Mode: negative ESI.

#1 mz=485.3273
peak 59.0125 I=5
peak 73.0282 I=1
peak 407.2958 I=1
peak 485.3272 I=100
The ion is C30H45O5-. Collision energy 27.5.

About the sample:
Source given for the study: Taraxacum mongolicum
Mass spectrometer: Q Exactive
Dataset: Reference metabolome of Taraxacum mongolicum, several tissues, redundant spectra removed
